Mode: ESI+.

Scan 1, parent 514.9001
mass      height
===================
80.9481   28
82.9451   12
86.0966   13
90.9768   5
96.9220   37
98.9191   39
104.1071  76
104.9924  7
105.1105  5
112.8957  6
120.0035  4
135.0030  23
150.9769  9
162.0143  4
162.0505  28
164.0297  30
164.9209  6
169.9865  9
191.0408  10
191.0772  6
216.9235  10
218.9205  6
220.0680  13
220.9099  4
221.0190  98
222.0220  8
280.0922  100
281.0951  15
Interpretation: Small ions: 104.1071 C5H14NO+, 86.0966 C5H12N+. Commonly read as 104.1071 (choline), though other structures fit. No formula scored well. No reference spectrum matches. RT 0.3 min.

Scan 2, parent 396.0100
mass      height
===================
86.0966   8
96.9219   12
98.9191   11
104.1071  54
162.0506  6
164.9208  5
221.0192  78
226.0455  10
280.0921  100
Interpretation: Small ions: 104.1071 C5H14NO+, 86.0966 C5H12N+. Commonly read as 104.1071 (choline), though other structures fit. No formula scored well. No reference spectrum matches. RT 0.3 min.

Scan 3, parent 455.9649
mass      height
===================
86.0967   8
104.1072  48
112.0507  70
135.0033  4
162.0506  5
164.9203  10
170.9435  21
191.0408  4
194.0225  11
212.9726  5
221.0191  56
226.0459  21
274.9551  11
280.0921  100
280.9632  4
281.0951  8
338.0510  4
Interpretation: Small ions: 112.0507 C4H6N3O+, 104.1072 C5H14NO+, 86.0967 C5H12N+. Commonly read as 104.1072 (choline), though other structures fit. No formula scored well. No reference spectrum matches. RT 0.3 min.

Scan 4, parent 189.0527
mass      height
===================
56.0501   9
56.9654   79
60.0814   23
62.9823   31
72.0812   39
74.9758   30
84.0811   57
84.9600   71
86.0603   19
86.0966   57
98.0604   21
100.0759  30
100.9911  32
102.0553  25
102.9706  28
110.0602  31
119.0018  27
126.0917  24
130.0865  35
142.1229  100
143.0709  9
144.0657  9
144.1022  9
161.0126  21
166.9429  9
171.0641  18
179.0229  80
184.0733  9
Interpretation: Small ions: 110.0602 C6H8NO+, 102.0553 C4H8NO2+, 100.0759 C5H10NO+, 98.0604 C5H8NO+, 86.0603 C4H8NO+, 84.0811 C5H10N+, 72.0812 C4H10N+, 60.0814 C3H10N+, 56.0501 C3H6N+. Commonly read as 84.0811 (lysine or pipecolate immonium), though other structures fit. No formula scored well. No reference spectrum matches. RT 0.4 min.

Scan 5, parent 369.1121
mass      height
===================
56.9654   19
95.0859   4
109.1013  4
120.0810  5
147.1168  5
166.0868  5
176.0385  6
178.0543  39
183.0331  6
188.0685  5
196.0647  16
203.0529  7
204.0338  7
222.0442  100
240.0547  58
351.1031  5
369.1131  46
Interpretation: Small ions: 147.1168 C11H15+, 120.0810 C8H10N+. No formula scored well. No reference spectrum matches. RT 0.5 min.

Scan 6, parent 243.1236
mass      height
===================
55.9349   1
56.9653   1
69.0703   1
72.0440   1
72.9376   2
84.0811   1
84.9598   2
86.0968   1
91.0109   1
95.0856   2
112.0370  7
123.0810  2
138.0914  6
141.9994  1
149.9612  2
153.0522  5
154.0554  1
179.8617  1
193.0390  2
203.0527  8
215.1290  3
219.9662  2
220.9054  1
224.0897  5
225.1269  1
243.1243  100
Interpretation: Precursor loses CO to 215.1290. Small ions: 138.0914 C8H12NO+, 123.0810 C8H11O+, 95.0856 C7H11+, 86.0968 C5H12N+, 84.0811 C5H10N+, 72.0440 C3H6NO+, 69.0703 C5H9+. Commonly read as 84.0811 (lysine or pipecolate immonium), though other structures fit. No formula scored well. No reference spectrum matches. RT 0.6 min.

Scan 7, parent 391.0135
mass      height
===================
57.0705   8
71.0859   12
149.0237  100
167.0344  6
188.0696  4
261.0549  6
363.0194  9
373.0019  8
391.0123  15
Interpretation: Small ions: 71.0859 C5H11+, 57.0705 C4H9+. No formula scored well. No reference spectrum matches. RT 0.9 min.

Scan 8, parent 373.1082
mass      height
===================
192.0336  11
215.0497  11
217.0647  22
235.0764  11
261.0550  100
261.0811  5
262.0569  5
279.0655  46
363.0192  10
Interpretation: No formula scored well. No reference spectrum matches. RT 1.0 min.

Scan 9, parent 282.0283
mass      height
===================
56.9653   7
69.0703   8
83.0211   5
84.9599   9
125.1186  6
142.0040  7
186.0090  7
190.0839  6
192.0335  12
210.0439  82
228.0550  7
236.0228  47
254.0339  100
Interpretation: Likely calcium adduct ion: CaC10H12NO6+. RT 1.5 min.

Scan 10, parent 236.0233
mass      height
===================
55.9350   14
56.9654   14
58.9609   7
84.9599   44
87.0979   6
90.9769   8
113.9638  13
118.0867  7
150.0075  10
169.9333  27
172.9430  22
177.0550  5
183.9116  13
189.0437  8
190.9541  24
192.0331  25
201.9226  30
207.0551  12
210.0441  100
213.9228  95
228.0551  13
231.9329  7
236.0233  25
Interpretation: Likely inorganic or metal-containing ion. RT 1.5 min.

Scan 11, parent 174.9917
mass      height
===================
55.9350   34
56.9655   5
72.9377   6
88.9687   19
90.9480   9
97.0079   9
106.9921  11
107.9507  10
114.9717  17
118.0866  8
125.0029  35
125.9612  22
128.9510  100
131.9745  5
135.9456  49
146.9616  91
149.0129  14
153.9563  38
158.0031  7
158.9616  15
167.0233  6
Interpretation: Likely inorganic or metal-containing ion. RT 1.7 min.

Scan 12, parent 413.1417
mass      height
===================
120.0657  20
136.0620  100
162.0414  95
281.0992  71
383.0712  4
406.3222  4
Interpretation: [M+H]+ of C15H20N6O8, probably N6-Threonylcarbamoyladenosine, CC(O)C(NC(=O)Nc1ncnc2c1ncn2C1OC(CO)C(O)C1O)C(=O)O. Class: Purine nucleosides. RT 2.0 min.
Fragment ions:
281.0992 C10H13N6O4+ from *n1cnc2c(NC(=O)NC(C(=O)O)C(C)O)ncnc21
162.0414 C6H4N5O+
136.0620 C5H6N5+ protonated adenine
120.0657 C4H10NO3+ from *NC(C(=O)O)C(C)O
Candidates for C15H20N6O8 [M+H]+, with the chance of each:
N6-Threonylcarbamoyladenosine, CC(O)C(NC(=O)Nc1ncnc2c1ncn2C1OC(CO)C(O)C1O)C(=O)O, p=0.76
none of these, p=0.24

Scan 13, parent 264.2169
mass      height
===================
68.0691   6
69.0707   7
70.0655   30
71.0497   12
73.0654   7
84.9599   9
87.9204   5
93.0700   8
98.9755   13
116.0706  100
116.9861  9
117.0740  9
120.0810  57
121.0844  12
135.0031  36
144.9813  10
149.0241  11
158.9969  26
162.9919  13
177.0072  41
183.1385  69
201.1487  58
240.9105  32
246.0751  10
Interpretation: Small ions: 73.0654 C4H9O+. Formula candidates: C13H30NO4+ (score 0.33, explains 46%). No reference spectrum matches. RT 2.3 min.

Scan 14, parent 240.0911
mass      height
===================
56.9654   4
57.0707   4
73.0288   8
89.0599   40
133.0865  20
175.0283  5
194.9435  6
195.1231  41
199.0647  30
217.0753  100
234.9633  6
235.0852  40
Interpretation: Small ions: 133.0865 C6H13O3+, 89.0599 C4H9O2+, 73.0288 C3H5O2+. Commonly read as 133.0865 (polyethylene glycol unit), 89.0599 (polyethylene glycol unit), though other structures fit. No formula scored well. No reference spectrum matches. RT 2.8 min.

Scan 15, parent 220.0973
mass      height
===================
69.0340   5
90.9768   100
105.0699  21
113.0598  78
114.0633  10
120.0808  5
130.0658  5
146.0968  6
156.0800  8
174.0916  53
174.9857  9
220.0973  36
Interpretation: Best ion formula, uncertain: C12H14NO3+. RT 2.9 min.
Fragment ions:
220.0973 C12H14NO3+ (precursor)
174.0916 C11H12NO+ loss of CH2O2
146.0968 C10H12N+ loss of C2H2O3
130.0658 C9H8N+ loss of C3H6O3
120.0808 C8H10N+
113.0598 C6H9O2+
105.0699 C8H9+
69.0340 C4H5O+

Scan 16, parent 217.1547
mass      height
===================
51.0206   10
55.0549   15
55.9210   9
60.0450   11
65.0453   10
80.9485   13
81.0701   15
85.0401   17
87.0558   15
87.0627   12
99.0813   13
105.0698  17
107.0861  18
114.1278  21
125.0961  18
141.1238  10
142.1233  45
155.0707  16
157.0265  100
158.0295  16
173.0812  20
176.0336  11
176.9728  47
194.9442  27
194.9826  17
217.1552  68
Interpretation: Ion formula C10H21N2O3+; adduct and structure open. A better scan would help confirm this. RT 3.0 min.

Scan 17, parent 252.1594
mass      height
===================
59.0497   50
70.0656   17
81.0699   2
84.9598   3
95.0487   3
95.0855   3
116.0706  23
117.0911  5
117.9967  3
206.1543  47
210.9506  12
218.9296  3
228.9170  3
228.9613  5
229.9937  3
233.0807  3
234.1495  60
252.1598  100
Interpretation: Ion C14H22NO3+, likely [M+H]+ of C14H21NO3; structure open. A better scan would help confirm this. RT 3.0 min.
Fragment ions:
252.1598 C14H22NO3+ (precursor)
234.1495 C14H20NO2+ loss of H2O
206.1543 C13H20NO+ loss of CH2O2
117.0911 C6H13O2+
116.0706 C5H10NO2+
95.0855 C7H11+
95.0487 C6H7O+
81.0699 C6H9+
70.0656 C4H8N+
59.0497 C3H7O+

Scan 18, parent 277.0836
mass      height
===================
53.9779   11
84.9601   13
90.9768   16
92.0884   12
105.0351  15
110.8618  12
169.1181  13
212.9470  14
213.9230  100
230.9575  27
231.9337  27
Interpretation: Ion formula C13H18KO4+; adduct and structure open. Another ion of the same compound would help confirm this. RT 3.1 min.

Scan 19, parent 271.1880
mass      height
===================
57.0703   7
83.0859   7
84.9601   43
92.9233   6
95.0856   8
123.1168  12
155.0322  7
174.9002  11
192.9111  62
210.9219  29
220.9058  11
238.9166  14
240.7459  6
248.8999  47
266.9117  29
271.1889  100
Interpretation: Likely inorganic or metal-containing ion. RT 3.2 min.
